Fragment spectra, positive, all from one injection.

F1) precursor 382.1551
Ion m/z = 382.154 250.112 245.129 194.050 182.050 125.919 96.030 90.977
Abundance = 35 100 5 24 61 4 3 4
assignment = [precursor] [C11H16N5S+ from *n1cnc2c(NCC=C(C)C)nc(SC)nc21] [C14H17N2O2+] [C7H8N5S+] [C6H8N5S+] - - -
-> [M+H]+ of C16H23N5O4S, probably CSc1nc(NCC=C(C)C)c2ncn(C3OC(CO)C(O)C3O)c2n1. Likely class: Purine nucleosides. Confidence 0.77. It comes off at 256 s.
Possible structures for C16H23N5O4S [M+H]+ (probability): CSc1nc(NCC=C(C)C)c2ncn(C3OC(CO)C(O)C3O)c2n1 (0.77); none of these (0.23)

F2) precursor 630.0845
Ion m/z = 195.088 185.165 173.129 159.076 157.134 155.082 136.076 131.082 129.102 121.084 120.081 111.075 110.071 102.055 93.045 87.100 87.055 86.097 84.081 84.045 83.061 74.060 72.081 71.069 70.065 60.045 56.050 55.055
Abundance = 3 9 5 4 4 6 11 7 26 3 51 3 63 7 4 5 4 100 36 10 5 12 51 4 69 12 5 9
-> By mass alone: 155.082 C7H11N2O2+, 136.076 C8H10NO+, 131.082 C5H11N2O2+, 129.102 C6H13N2O+, 120.081 C8H10N+, 110.071 C5H8N3+, 102.055 C4H8NO2+, 86.097 C5H12N+, 84.081 C5H10N+, 84.045 C4H6NO+, 74.060 C3H8NO+, 72.081 C4H10N+, 70.065 C4H8N+, 60.045 C2H6NO+, 56.050 C3H6N+, 55.055 C4H7+. It comes off at 261 s.

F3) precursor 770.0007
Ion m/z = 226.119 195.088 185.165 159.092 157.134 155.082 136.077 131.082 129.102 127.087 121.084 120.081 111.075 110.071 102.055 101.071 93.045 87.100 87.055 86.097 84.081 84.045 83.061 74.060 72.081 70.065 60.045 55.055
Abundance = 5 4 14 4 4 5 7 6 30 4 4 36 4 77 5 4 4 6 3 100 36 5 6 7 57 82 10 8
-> By mass alone: 155.082 C7H11N2O2+, 131.082 C5H11N2O2+, 129.102 C6H13N2O+, 120.081 C8H10N+, 110.071 C5H8N3+, 86.097 C5H12N+, 84.081 C5H10N+, 84.045 C4H6NO+, 83.061 C4H7N2+, 74.060 C3H8NO+, 72.081 C4H10N+, 70.065 C4H8N+, 60.045 C2H6NO+, 55.055 C4H7+. It comes off at 265 s.

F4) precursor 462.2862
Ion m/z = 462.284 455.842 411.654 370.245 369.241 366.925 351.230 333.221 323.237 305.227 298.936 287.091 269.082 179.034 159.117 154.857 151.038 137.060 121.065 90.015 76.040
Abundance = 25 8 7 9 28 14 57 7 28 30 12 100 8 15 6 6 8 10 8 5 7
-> By mass alone: 159.117 C12H15+, 121.065 C8H9O+, 76.040 C2H6NO2+. Tentative formulas, best first: C26H40NO6+, score 0.18. It comes off at 234 s.

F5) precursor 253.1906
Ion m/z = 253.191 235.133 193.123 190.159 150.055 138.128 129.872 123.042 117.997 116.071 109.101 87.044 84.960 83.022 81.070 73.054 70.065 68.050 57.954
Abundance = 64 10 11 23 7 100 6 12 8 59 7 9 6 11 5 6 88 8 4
assignment = [precursor] - [C12H17O2+ (C2H8N2 lost)] [C13H20N+ (CH5NO2 lost)] - [C9H16N+] - - - [C5H10NO2+] [C8H13+] [C4H7O2+] - - [C6H9+] - [C4H8N+] [C4H6N+] -
-> Best ion formula, uncertain: C14H25N2O2+. Likely class: Carboxylic acids and derivatives. Confidence 0.74. It comes off at 234 s.

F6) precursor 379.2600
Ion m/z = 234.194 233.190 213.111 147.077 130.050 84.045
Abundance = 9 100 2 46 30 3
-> By mass alone: 147.077 C5H11N2O3+, 130.050 C5H8NO3+. Tentative formulas, best first: C21H35N2O4+, score 0.26. It comes off at 243 s.

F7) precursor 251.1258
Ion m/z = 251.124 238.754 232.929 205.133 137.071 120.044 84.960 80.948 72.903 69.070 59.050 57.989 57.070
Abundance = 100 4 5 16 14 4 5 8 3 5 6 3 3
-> Composition C12H20NaO4+; not identified further. This ion alone may not settle the call. It comes off at 232 s.

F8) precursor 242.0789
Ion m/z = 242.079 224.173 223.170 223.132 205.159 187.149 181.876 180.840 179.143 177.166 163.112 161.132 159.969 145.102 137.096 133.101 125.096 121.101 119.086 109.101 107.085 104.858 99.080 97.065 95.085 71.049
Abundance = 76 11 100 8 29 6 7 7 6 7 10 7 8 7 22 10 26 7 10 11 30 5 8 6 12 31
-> Best ion formula, uncertain: C12H13NNaO3+. This ion alone may not settle the call. It comes off at 229 s.

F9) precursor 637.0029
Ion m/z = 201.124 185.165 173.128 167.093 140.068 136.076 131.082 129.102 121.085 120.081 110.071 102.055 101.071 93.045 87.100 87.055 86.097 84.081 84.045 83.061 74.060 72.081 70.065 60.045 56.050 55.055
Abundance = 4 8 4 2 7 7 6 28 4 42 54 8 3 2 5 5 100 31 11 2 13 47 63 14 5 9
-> By mass alone: 136.076 C8H10NO+, 131.082 C5H11N2O2+, 120.081 C8H10N+, 110.071 C5H8N3+, 102.055 C4H8NO2+, 87.055 C3H7N2O+, 86.097 C5H12N+, 84.081 C5H10N+, 84.045 C4H6NO+, 74.060 C3H8NO+, 72.081 C4H10N+, 70.065 C4H8N+, 60.045 C2H6NO+, 56.050 C3H6N+, 55.055 C4H7+. It comes off at 262 s.

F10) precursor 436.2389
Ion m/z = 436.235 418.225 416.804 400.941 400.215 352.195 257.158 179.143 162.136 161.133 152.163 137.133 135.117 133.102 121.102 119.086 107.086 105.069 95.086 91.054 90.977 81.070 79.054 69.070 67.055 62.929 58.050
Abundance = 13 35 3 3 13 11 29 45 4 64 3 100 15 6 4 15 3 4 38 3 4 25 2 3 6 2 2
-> By mass alone: 161.133 C12H17+, 137.133 C10H17+, 135.117 C10H15+, 133.102 C10H13+, 119.086 C9H11+, 95.086 C7H11+, 81.070 C6H9+, 67.055 C5H7+. Tentative formulas, best first: C26H31FN3O2+, score 0.21. It comes off at 262 s.

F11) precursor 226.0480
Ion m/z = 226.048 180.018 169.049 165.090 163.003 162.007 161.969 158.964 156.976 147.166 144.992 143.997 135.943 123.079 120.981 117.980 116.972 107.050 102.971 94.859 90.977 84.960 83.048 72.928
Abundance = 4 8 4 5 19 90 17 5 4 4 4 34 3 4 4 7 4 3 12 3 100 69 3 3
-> Likely calcium adduct ion: CaC4H14N2O6+. Confidence 0.59. It comes off at 227 s.

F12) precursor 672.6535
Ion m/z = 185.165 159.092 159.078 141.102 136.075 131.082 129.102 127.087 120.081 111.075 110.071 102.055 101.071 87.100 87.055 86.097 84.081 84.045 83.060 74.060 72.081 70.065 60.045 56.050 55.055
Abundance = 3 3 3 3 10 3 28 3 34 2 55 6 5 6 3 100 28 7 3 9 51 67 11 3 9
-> By mass alone: 129.102 C6H13N2O+, 120.081 C8H10N+, 110.071 C5H8N3+, 102.055 C4H8NO2+, 101.071 C4H9N2O+, 86.097 C5H12N+, 84.081 C5H10N+, 84.045 C4H6NO+, 74.060 C3H8NO+, 72.081 C4H10N+, 70.065 C4H8N+, 60.045 C2H6NO+, 55.055 C4H7+. It comes off at 264 s.

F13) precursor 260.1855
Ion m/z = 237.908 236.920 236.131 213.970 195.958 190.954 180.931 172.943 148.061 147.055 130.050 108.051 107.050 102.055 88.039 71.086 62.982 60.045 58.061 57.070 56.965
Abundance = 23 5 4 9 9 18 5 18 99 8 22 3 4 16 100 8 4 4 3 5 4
assignment = - - - - - - - - [C5H10NO4+] - [C5H8NO3+] - - [C4H8NO2+] [C3H6NO2+] [C5H11+] - [C2H6NO+] - [C4H9+] -
-> Best ion formula, uncertain: C13H26NO4+. This spectrum alone may not be enough to confirm it. Confidence 0.73. It comes off at 246 s.

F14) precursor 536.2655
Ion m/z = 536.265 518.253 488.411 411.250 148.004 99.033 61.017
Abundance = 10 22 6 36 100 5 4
assignment = [precursor] [C26H41NNaO6S+ (H2O lost)] - [C24H36NaO4+] [C2H7NNaO3S+] - -
-> [M+Na]+ of C26H43NO7S; a weak lead is CC(CCC(=O)NCCS(=O)(=O)O)C1CCC2C3C(O)CC4CC(O)CCC4(C)C3CC(=O)C12C or something close to it. Likely class: Steroids and steroid derivatives. Confidence 0.63. It comes off at 230 s.

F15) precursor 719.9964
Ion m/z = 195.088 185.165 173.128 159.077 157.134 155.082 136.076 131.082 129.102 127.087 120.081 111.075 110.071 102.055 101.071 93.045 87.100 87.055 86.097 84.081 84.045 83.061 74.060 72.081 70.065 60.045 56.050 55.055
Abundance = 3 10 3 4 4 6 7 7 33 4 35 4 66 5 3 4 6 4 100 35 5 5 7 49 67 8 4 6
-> By mass alone: 155.082 C7H11N2O2+, 136.076 C8H10NO+, 131.082 C5H11N2O2+, 129.102 C6H13N2O+, 120.081 C8H10N+, 110.071 C5H8N3+, 102.055 C4H8NO2+, 86.097 C5H12N+, 84.081 C5H10N+, 83.061 C4H7N2+, 74.060 C3H8NO+, 72.081 C4H10N+, 70.065 C4H8N+, 60.045 C2H6NO+, 55.055 C4H7+. It comes off at 260 s.

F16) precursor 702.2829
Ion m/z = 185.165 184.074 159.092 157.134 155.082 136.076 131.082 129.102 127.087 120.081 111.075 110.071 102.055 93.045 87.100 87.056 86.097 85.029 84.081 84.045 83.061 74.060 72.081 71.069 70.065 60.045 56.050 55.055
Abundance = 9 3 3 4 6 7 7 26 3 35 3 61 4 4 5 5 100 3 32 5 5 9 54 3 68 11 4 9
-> By mass alone: 155.082 C7H11N2O2+, 136.076 C8H10NO+, 131.082 C5H11N2O2+, 129.102 C6H13N2O+, 120.081 C8H10N+, 110.071 C5H8N3+, 86.097 C5H12N+, 84.081 C5H10N+, 84.045 C4H6NO+, 74.060 C3H8NO+, 72.081 C4H10N+, 70.065 C4H8N+, 60.045 C2H6NO+, 55.055 C4H7+. It comes off at 260 s.

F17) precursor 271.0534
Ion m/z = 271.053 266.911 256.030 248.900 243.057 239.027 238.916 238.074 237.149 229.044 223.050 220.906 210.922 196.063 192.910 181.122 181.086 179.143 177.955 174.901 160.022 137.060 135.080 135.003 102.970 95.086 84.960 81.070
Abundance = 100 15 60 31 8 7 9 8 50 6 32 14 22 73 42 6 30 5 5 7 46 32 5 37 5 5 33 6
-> Best ion formula, uncertain: C14H11N2O2S+. This ion alone may not settle the call. It comes off at 252 s.

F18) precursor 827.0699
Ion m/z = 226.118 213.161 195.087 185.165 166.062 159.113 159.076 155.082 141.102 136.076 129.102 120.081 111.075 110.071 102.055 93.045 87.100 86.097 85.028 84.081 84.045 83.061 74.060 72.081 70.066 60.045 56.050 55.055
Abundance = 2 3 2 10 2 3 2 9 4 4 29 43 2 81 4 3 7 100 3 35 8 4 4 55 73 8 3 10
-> By mass alone: 155.082 C7H11N2O2+, 129.102 C6H13N2O+, 120.081 C8H10N+, 110.071 C5H8N3+, 86.097 C5H12N+, 84.081 C5H10N+, 84.045 C4H6NO+, 72.081 C4H10N+, 70.066 C4H8N+, 60.045 C2H6NO+, 55.055 C4H7+. It comes off at 261 s.

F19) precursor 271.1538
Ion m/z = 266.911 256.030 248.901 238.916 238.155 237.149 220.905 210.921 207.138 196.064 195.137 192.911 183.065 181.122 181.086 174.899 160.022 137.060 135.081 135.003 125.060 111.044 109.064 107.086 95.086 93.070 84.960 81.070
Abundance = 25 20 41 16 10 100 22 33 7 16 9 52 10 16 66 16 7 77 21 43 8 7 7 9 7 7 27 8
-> Best ion formula, uncertain: C14H23O5+. This ion alone may not settle the call. Much of the strong signal is not assigned to this ion. It comes off at 253 s.
